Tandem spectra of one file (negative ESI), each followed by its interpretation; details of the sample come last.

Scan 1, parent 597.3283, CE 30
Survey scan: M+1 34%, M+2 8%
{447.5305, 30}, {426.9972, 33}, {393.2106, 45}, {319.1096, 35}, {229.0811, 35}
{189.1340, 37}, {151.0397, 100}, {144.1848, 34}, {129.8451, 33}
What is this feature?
Tentative composition C31H49O11-. Much of the strong signal is not assigned to this ion. RT 6.0 min.

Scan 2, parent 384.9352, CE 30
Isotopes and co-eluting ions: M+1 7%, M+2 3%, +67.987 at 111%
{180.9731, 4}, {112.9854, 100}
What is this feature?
Probably not a sample metabolite as such: salt cluster ion, C6O6F9Na2-. Confidence 0.96. RT 6.0 min.

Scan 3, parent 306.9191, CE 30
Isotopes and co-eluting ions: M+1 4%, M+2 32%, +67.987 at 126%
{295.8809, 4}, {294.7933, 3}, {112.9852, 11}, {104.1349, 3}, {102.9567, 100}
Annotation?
Reads as inorganic or metal-containing ion. Confidence 0.65. RT 6.0 min.

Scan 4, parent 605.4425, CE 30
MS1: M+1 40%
{605.4425, 100} (C36H61O7- (precursor)), {587.4313, 10} (C36H59O6-), {406.4876, 7}, {346.2856, 6}, {340.6738, 5}
{311.2217, 25} (C18H31O4-), {301.9693, 5}, {293.2127, 24} (C18H29O3-), {291.1966, 6} (C18H27O3-), {253.9633, 6}
{230.9519, 5}, {211.1341, 16} (C12H19O3-), {180.9728, 6}, {171.1018, 7} (C9H15O3-), {139.1125, 9} (C9H15O-)
{112.9854, 16}, {103.1117, 5}
Identity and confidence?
Tentative composition C36H61O7-. A better scan would help confirm this. Confidence 0.71. RT 6.1 min.

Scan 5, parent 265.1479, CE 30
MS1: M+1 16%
{265.1480, 100} (C12H25O4S- (precursor)), {247.1042, 7}, {200.7795, 7}, {115.0881, 6}, {112.9852, 19}
{103.8564, 6}, {96.9600, 76} (HO4S-)
What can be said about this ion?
Tentatively Dodecyl sulfate, CCCCCCCCCCCCOS(=O)(=O)O or a related isomer (C12H26O4S, [M-H]-). Confidence 0.52. RT 6.0 min.
Structure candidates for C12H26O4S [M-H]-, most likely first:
Dodecyl sulfate, CCCCCCCCCCCCOS(=O)(=O)O: 0.52
other: 0.48

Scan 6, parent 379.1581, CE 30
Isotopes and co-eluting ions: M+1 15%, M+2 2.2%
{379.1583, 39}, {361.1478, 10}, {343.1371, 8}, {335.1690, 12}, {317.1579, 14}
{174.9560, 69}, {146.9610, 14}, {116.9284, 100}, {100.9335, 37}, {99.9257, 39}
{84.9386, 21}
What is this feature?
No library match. Formula: undetermined. Precursor loses H2O to 361.1478, CO2 to 335.1690. RT 6.0 min.

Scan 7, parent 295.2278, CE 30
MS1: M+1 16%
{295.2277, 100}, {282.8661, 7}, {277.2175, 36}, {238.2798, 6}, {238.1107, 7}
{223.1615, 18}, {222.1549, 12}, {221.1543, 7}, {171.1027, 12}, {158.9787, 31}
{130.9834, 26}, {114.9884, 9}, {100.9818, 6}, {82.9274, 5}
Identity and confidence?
Composition C18H31O3-; not identified further. RT 6.1 min.

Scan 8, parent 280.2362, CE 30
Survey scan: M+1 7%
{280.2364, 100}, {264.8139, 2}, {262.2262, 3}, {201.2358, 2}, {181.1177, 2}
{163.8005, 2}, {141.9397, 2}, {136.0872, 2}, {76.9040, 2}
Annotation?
Tentative composition C18H31O2-. The selected precursor is its M+1 isotope peak. RT 6.0 min.

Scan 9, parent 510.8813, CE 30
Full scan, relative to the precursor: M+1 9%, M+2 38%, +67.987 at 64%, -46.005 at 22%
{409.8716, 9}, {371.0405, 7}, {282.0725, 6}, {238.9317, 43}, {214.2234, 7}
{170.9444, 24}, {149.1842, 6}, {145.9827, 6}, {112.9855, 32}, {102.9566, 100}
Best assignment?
Reads as inorganic or metal-containing ion. Confidence 0.80. RT 6.0 min.

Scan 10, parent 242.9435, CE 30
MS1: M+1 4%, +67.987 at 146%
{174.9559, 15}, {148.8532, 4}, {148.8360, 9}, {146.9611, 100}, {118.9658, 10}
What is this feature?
Reads as inorganic or metal-containing ion. Confidence 0.80. RT 6.0 min.

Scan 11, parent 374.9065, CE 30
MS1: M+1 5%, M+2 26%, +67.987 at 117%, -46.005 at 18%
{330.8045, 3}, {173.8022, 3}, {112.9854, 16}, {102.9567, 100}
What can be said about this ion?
Reads as inorganic or metal-containing ion. Confidence 0.65. RT 6.1 min.

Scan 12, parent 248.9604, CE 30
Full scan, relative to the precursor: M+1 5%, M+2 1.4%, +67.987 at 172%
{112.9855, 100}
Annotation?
Reads as inorganic or metal-containing ion. Confidence 0.65. RT 6.0 min.

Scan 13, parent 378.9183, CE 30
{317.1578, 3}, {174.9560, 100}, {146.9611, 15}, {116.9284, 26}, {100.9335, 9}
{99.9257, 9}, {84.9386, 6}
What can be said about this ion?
Reads as inorganic or metal-containing ion. Confidence 0.80. The spectrum may be mixed. RT 6.0 min.

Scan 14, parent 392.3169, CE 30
{392.3168, 23} (C24H42NO3- (precursor)), {321.0248, 3}, {130.0873, 100} (C6H12NO2-)
Annotation?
Tentatively the lipid FA 18:2 amide of leucine (C24H43NO3, [M-H]-). Confidence 0.51. The spectrum may be mixed. RT 6.1 min.

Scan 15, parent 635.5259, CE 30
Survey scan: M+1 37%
{279.2329, 100} (C18H31O2-)
Identity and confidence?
Tentative composition C39H71O6-. RT 6.1 min.

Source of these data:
Source: Helicoverpa armigera
Acquired on: Thermo Fusion Tribrid Orbitrap
Time: mid response (12-24 h)
Treatment: artificial diet (control)
Method: negative mode
Medium: artificial diet
Material: whole larvae
This injection: sample source: Mid
Data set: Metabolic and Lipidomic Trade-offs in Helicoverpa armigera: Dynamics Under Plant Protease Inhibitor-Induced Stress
